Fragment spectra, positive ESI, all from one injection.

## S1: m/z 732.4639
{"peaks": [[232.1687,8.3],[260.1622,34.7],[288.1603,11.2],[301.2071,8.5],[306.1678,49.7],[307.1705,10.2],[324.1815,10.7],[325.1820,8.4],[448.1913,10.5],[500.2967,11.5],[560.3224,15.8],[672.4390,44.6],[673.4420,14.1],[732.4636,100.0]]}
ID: Precursor loses C2H4O2 to 672.4390. No confident formula. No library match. tR 8.2 min.

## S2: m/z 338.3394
{"peaks": [[102.0889,3.0],[116.1047,3.2],[224.1260,6.0],[256.2611,100.0,"C16H34NO+"],[257.2641,24.4],[336.2510,5.5],[338.3389,48.8,"C22H44NO+ (precursor)"]]}
ID: [M+H]+ of C22H43NO; probably N-cyclohexylhexadecanamide, CCCCCCCCCCCCCCCC(=O)NC1CCCCC1 or a near isomer. Estimated probability 0.74. tR 8.4 min.
Ranked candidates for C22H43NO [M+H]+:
  N-cyclohexylhexadecanamide, CCCCCCCCCCCCCCCC(=O)NC1CCCCC1, p=0.74
  not listed, p=0.26

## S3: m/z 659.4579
{"peaks": [[223.1411,27.2,"C12H19N2O2+"],[269.1472,21.6],[333.1425,11.1],[353.2057,14.2],[381.2681,8.6,"C19H38N2NaO4+"],[443.3217,7.8],[465.3343,13.0],[547.3335,17.0,"C28H48N2NaO7+"],[548.3348,8.6,"C28H49N2NaO7+•"],[577.4557,14.6,"C34H61N2O5+"],[578.4586,9.5],[599.4382,34.1,"C36H59N2O5+"],[600.4376,17.2,"C34H61N2NaO5+•"],[659.4589,100.0,"C36H64N2NaO7+ (precursor)"]]}
ID: C36H64N2NaO7+; most likely C36H64N2O7 as [M+Na]+. No structure assigned. Likely class: Carboxylic acids and derivatives. Estimated probability 0.88. tR 8.6 min.

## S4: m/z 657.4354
{"peaks": [[149.0578,10.8,"C9H9O2+"],[163.1094,17.1,"C11H15O+"],[219.1724,17.3,"C15H23O+"],[267.1212,98.9,"C14H19O5+"],[268.1246,15.2],[323.1835,100.0,"C18H27O5+"],[324.1865,16.2],[379.2462,5.0,"C22H35O5+"],[415.1724,27.2,"C23H27O7+"],[416.1767,7.3],[433.1825,11.1,"C23H29O8+"],[471.2361,18.6,"C27H35O7+"],[472.2397,6.0],[527.2981,18.1,"C31H43O7+"]]}
ID: Tentatively CC(C)(C)c1cc(CCC(=O)OCC(CO)(CO)COC(=O)CCc2cc(C(C)(C)C)c(O)c(C(C)(C)C)c2)cc(C(C)(C)C)c1O (C39H60O8, [M+H]+). Likely class: Benzene and substituted derivatives. Estimated probability 0.65. tR 7.3 min.
Ranked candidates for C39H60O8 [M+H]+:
  CC(C)(C)c1cc(CCC(=O)OCC(CO)(CO)COC(=O)CCc2cc(C(C)(C)C)c(O)c(C(C)(C)C)c2)cc(C(C)(C)C)c1O, p=0.65
  CC(C)(C)c1cc(CCC(=O)OCC(C)(COC(=O)CCc2cc(C(C)(C)C)c(O)c(C(C)(C)C)c2)C(O)O)cc(C(C)(C)C)c1O, p=0.07
  not listed, p=0.28

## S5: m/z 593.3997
{"peaks": [[149.0561,6.7,"C7H10NaO2+"],[167.0687,6.0,"C9H11O3+"],[177.0574,3.2],[195.0645,5.6,"C10H11O4+"],[213.0730,24.4,"C10H13O5+"],[421.2530,8.8,"C22H38NaO6+"],[422.2519,3.2],[479.2592,7.0,"C24H40NaO8+"],[481.2738,15.1,"C24H42NaO8+"],[533.3780,13.6],[534.3834,4.0],[535.3883,4.0,"C30H56NaO6+"],[591.3837,20.7],[593.4005,100.0,"C32H58NaO8+ (precursor)"]]}
ID: Tentatively tris(2-ethylhexyl) 2-acetyloxypropane-1,2,3-tricarboxylate, CCCCC(CC)COC(=O)CC(CC(=O)OCC(CC)CCCC)(OC(C)=O)C(=O)OCC(CC)CCCC (C32H58O8, [M+Na]+). Likely class: Carboxylic acids and derivatives. Estimated probability 0.57. tR 8.7 min.
Ranked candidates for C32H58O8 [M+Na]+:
  tris(2-ethylhexyl) 2-acetyloxypropane-1,2,3-tricarboxylate, CCCCC(CC)COC(=O)CC(CC(=O)OCC(CC)CCCC)(OC(C)=O)C(=O)OCC(CC)CCCC, p=0.57
  CC(=O)OC(CC(=O)OCCCCCC(C)C)(CC(=O)OCCCCCC(C)C)C(=O)OCCCCCC(C)C, p=0.06
  not listed, p=0.37

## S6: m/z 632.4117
{"peaks": [[247.0988,3.0],[308.1479,6.4,"C16H22NO5+"],[348.1401,11.1,"C16H23NNaO6+"],[460.2647,22.9,"C24H39NNaO6+"],[461.2670,6.2],[502.2720,3.2,"C26H41NNaO7+"],[520.2896,13.9],[521.2872,4.4,"C26H44NNaO8+•"],[572.3902,29.9],[573.3963,5.9],[576.3817,5.0],[629.4130,5.2],[630.3983,10.1],[632.4108,100.0,"C34H59NNaO8+ (precursor)"]]}
ID: Ion formula probably C34H59NNaO8+. Estimated probability 0.75. tR 7.7 min.

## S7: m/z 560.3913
{"peaks": [[153.0883,3.0],[181.0831,3.0,"C10H13O3+"],[181.1204,4.1,"C11H17O2+"],[199.0948,4.2,"C10H15O4+"],[208.1309,3.4,"C12H18NO2+"],[236.1256,12.0,"C13H18NO3+"],[276.1214,5.5,"C15H18NO4+"],[336.1398,4.1,"C15H23NNaO6+"],[446.2487,4.5,"C23H37NNaO6+"],[448.2648,21.2,"C23H39NNaO6+"],[449.2685,6.0],[500.3693,3.5],[558.3746,10.9],[560.3910,100.0,"C31H55NNaO6+ (precursor)"]]}
ID: C31H55NNaO6+; most likely C31H55NO6 as [M+Na]+. No structure assigned. This scan alone may not settle the call. Estimated probability 0.77. tR 8.3 min.

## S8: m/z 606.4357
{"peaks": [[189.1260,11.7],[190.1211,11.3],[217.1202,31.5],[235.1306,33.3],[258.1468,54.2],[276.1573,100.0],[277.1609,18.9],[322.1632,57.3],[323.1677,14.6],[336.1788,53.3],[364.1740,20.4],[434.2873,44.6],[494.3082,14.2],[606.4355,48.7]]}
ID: Formula candidates: C35H60NO7+, score 0.53. Under C35H60NO7+: fragments: 494.3082 C27H44NO7+, 434.2873 C25H40NO5+, 364.1740 C19H26NO6+, 336.1788 C18H26NO5+, 322.1632 C17H24NO5+, 276.1573 C16H22NO3+, 258.1468 C16H20NO2+, 235.1306 C14H19O3+, 217.1202 C14H17O2+, 190.1211 C12H16NO+, 189.1260 C13H17O+. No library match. tR 8.6 min.

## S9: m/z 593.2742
{"peaks": [[235.1288,4.8,"C12H17N3O2+•"],[263.1258,4.4],[281.1373,13.5],[459.2187,4.2],[460.2209,7.1],[461.2367,3.9,"C28H33N2O4+"],[482.2727,3.5],[531.3309,3.8],[533.2518,18.7,"C33H33N4O3+"],[534.2549,10.6],[535.2568,3.5],[590.3668,4.0],[591.3505,15.4],[593.2737,100.0,"C35H37N4O5+ (precursor)"]]}
ID: Ion formula probably C35H37N4O5+. Likely class: Tetrapyrroles and derivatives. Estimated probability 0.76. tR 7.6 min.

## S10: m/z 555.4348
{"peaks": [[179.1029,6.2],[181.1207,26.8,"C11H17O2+"],[190.1209,5.4,"C12H16NO+"],[208.1314,20.2,"C12H18NO2+"],[234.1098,35.0,"C13H16NO3+"],[235.1115,5.3],[236.1259,100.0,"C13H18NO3+"],[237.1293,16.6],[252.1196,12.7,"C13H18NO4+"],[254.1385,11.3,"C16H18N2O+•"],[334.1241,9.2],[446.2477,22.0],[498.3492,5.6],[553.3981,7.8]]}
ID: C31H59N2O6+; most likely C31H55NO6 as [M+NH4]+. No structure assigned. This ion alone may not settle the call. Estimated probability 0.78. tR 8.3 min.

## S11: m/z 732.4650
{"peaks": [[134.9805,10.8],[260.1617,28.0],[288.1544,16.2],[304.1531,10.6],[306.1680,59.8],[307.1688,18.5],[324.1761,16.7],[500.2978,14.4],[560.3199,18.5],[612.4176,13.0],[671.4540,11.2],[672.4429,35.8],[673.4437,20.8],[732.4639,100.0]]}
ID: Precursor loses C2H4O2 to 672.4429. No confident formula. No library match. tR 8.3 min.

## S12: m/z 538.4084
{"peaks": [[179.1028,10.0],[181.1200,42.9,"C11H17O2+"],[190.1210,11.8,"C12H16NO+"],[203.0659,7.8],[206.1144,16.8,"C12H16NO2+"],[208.1290,36.7],[216.0995,12.1,"C13H14NO2+"],[234.1095,53.6,"C13H16NO3+"],[235.1133,19.6],[236.1261,100.0,"C13H18NO3+"],[237.1292,19.0],[252.1196,12.4,"C13H18NO4+"],[254.1365,17.6,"C13H20NO4+"],[282.2764,12.9,"C18H36NO+"]]}
ID: Ion formula probably C31H56NO6+. This ion alone may not settle the call. Estimated probability 0.83. tR 8.3 min.

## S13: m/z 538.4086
{"peaks": [[162.1234,4.8],[163.1085,14.4],[181.1200,8.1,"C11H17O2+"],[190.1206,31.7,"C12H16NO+"],[191.1197,4.6],[208.1311,14.1,"C12H18NO2+"],[209.1149,8.6,"C12H17O3+"],[218.1141,6.2,"C13H16NO2+"],[234.1095,5.0,"C13H16NO3+"],[236.1260,100.0,"C13H18NO3+"],[237.1293,18.5],[254.1373,23.4,"C13H20NO4+"],[282.2799,3.7],[366.2567,4.4]]}
ID: Ion formula probably C31H56NO6+. Estimated probability 0.65. tR 8.4 min.

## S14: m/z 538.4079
{"peaks": [[107.0486,2.9],[162.1256,5.5,"C11H16N+"],[163.1112,10.3,"C11H15O+"],[181.1199,5.3,"C11H17O2+"],[190.1203,21.7,"C12H16NO+"],[191.1235,5.9],[208.1306,13.6,"C12H18NO2+"],[209.1153,6.2,"C12H17O3+"],[218.1148,9.7,"C13H16NO2+"],[234.1103,3.5],[236.1264,100.0,"C13H18NO3+"],[237.1297,17.4],[254.1366,25.3,"C13H20NO4+"],[255.1388,5.2]]}
ID: Ion formula probably C31H56NO6+. Estimated probability 0.65. tR 8.4 min.

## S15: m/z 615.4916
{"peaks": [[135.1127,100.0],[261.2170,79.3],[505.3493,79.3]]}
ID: Ion formula probably C39H67O5+. This scan alone may not settle the call. tR 8.7 min.

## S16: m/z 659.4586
{"peaks": [[223.1430,19.8],[251.1354,9.4],[269.1465,16.5,"C13H21N2O4+"],[333.1413,9.2],[353.2054,15.5],[381.2735,13.1],[417.2713,11.8,"C24H37N2O4+"],[465.3270,16.0],[487.3120,9.7,"C26H44N2NaO5+"],[547.3334,23.7,"C28H48N2NaO7+"],[577.4533,12.9],[599.4362,48.3],[600.4390,11.5],[659.4580,100.0,"C36H64N2NaO7+ (precursor)"]]}
ID: C36H64N2NaO7+; most likely C36H64N2O7 as [M+Na]+. No structure assigned. Likely class: Carboxylic acids and derivatives. Estimated probability 0.89. tR 8.6 min.

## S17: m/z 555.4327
{"peaks": [[162.1257,4.8,"C11H16N+"],[163.1099,9.6,"C11H15O+"],[181.1210,8.2,"C11H17O2+"],[190.1213,13.8,"C12H16NO+"],[208.1295,8.4],[234.1104,14.4,"C13H16NO3+"],[236.1261,100.0,"C13H18NO3+"],[237.1294,14.3],[252.1204,8.9,"C13H18NO4+"],[254.1362,17.2,"C13H20NO4+"],[279.1576,10.9,"C16H23O4+"],[391.2798,69.0],[392.2821,19.0],[498.3539,5.1]]}
ID: C31H59N2O6+; most likely C31H55NO6 as [M+NH4]+. No structure assigned. This ion alone may not settle the call. Estimated probability 0.71. tR 8.4 min.

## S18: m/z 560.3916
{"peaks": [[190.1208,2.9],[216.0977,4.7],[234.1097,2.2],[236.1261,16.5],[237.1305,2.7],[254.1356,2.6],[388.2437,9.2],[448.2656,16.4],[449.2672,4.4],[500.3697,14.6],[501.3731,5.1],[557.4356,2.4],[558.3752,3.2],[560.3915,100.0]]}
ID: Precursor loses C2H4O2 to 500.3697. Formula candidates: C33H54NO6+, score 0.55. Under C33H54NO6+: main product ions: 500.3697 C31H50NO4+, 448.2656 C25H38NO6+, 388.2437 C23H34NO4+, 254.1356 C13H20NO4+, 236.1261 C13H18NO3+, 234.1097 C13H16NO3+, 190.1208 C12H16NO+. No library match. tR 8.4 min.

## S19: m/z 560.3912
{"peaks": [[181.1205,5.4,"C11H17O2+"],[197.0775,3.8],[199.0947,3.5,"C10H15O4+"],[208.1327,2.9],[236.1263,10.7,"C13H18NO3+"],[276.1195,3.5],[336.1393,5.9,"C15H23NNaO6+"],[388.2432,3.0,"C21H35NNaO4+"],[446.2482,4.4,"C23H37NNaO6+"],[448.2652,21.6,"C23H39NNaO6+"],[449.2697,8.4],[500.3689,4.6],[558.3746,7.9],[560.3908,100.0,"C31H55NNaO6+ (precursor)"]]}
ID: C31H55NNaO6+; most likely C31H55NO6 as [M+Na]+. No structure assigned. This scan alone may not settle the call. Estimated probability 0.77. tR 8.3 min.

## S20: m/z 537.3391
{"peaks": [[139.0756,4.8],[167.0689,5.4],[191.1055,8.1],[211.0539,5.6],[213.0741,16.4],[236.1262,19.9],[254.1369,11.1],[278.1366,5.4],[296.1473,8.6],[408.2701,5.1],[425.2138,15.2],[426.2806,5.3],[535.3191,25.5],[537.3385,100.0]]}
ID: No confident formula. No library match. tR 7.9 min.

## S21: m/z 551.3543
{"peaks": [[167.0681,3.9,"C9H11O3+"],[185.0783,30.7,"C9H13O4+"],[186.0823,3.6],[197.1272,4.8],[225.1176,5.8],[233.1245,5.2],[327.1044,3.3],[379.2091,4.3],[437.2106,3.5,"C21H34NaO8+"],[439.2275,17.9,"C21H36NaO8+"],[440.2296,6.1],[491.3316,8.5],[549.3411,5.9],[551.3542,100.0,"C29H52NaO8+ (precursor)"]]}
ID: C29H52NaO8+; most likely C29H52O8 as [M+Na]+. No structure assigned. This scan alone may not settle the call. Estimated probability 0.79. tR 8.0 min.

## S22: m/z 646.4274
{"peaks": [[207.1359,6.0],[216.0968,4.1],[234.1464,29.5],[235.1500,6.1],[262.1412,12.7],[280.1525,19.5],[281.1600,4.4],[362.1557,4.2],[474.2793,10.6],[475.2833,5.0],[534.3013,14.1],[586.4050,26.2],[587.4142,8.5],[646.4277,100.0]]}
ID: Precursor loses C2H4O2 to 586.4050. Formula candidates: C37H60NO8+, score 0.20; C35H61NNaO8+, score 0.11. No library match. tR 8.2 min.

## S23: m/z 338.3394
{"peaks": [[224.1251,9.7],[256.2611,100.0,"C16H34NO+"],[257.2642,17.4],[258.2700,3.3],[336.2508,6.7],[338.3392,44.7,"C22H44NO+ (precursor)"]]}
ID: Ion formula C22H44NO+; adduct and structure open. This scan alone may not settle the call. Estimated probability 0.95. tR 8.3 min.
Ranked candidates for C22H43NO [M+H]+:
  N-cyclohexylhexadecanamide, CCCCCCCCCCCCCCCC(=O)NC1CCCCC1, p=0.30
  not listed, p=0.70

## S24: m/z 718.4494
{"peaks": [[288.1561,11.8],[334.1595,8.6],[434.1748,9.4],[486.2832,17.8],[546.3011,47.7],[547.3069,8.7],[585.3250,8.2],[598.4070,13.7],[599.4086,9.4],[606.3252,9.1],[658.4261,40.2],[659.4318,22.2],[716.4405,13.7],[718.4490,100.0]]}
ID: Precursor loses C2H4O2 to 658.4261. Formula candidates: C40H64NO10+, score 0.23. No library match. tR 7.7 min.

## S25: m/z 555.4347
{"peaks": [[163.1087,7.7],[190.1206,17.5,"C12H16NO+"],[208.1310,22.4,"C12H18NO2+"],[218.1142,18.6,"C13H16NO2+"],[234.1109,33.8,"C13H16NO3+"],[236.1260,100.0,"C13H18NO3+"],[237.1300,20.0],[252.1193,15.2,"C13H18NO4+"],[254.1369,59.6,"C13H20NO4+"],[255.1394,13.7],[303.1559,10.1,"C18H23O4+"],[386.2264,10.4],[446.2480,7.8],[498.3516,14.6]]}
ID: C31H59N2O6+; most likely C31H55NO6 as [M+NH4]+. No structure assigned. This ion alone may not settle the call. Estimated probability 0.78. tR 8.3 min.

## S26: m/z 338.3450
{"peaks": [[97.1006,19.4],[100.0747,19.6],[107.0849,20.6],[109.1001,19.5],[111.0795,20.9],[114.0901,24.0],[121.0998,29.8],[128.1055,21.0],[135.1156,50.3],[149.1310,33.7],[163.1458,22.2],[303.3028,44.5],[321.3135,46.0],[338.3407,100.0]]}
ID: Fragments with one fitting formula: 135.1156 C10H15+, 121.0998 C9H13+, 109.1001 C8H13+, 107.0849 C8H11+, 97.1006 C7H13+. No confident formula. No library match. tR 8.6 min.

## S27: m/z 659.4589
{"peaks": [[223.1418,20.3,"C12H19N2O2+"],[269.1477,28.2],[333.1384,14.7,"C15H22N2NaO5+"],[335.1962,9.7],[353.2069,24.9],[381.2720,13.2],[417.2652,16.2],[465.3321,23.8,"C29H46NaO3+"],[487.3123,12.1,"C26H44N2NaO5+"],[547.3323,14.4,"C28H48N2NaO7+"],[577.4542,16.2,"C34H61N2O5+"],[599.4349,48.3],[600.4442,17.8],[659.4578,100.0,"C36H64N2NaO7+ (precursor)"]]}
ID: C36H64N2NaO7+; most likely C36H64N2O7 as [M+Na]+. No structure assigned. Likely class: Carboxylic acids and derivatives. This scan alone may not settle the call. Estimated probability 0.84. tR 8.6 min.

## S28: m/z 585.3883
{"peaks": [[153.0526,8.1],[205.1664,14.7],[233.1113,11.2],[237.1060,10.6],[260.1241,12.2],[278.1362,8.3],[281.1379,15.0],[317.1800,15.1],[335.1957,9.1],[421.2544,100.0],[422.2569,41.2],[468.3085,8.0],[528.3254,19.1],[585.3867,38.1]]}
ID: Formula candidates: C34H53N2O6+, score 0.12. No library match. tR 7.6 min.

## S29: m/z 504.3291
{"peaks": [[179.0687,4.8,"C10H11O3+"],[181.1200,3.2,"C11H17O2+"],[197.0776,12.8],[199.0925,5.0,"C8H16NaO4+"],[208.1298,3.4],[223.1432,2.9],[236.1260,15.2,"C13H18NO3+"],[237.1234,3.3],[253.1416,5.5,"C14H21O4+"],[335.2682,3.0],[392.2038,10.4],[444.3060,3.5],[445.3066,4.0],[504.3281,100.0,"C27H47NNaO6+ (precursor)"]]}
ID: Ion formula probably C27H47NNaO6+. This scan alone may not settle the call. Estimated probability 0.73. tR 7.4 min.

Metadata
Organism or sample type: Solanum lycopersicum
Acquired on: maXis
Preparation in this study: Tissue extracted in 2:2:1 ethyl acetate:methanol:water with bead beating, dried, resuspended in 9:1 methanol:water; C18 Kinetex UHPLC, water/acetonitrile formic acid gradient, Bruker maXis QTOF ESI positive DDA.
Sample metadata: material: stem; method: maXis QTOF, C18, positive mode
Dataset: 3D Nightshade MaXis
Keywords: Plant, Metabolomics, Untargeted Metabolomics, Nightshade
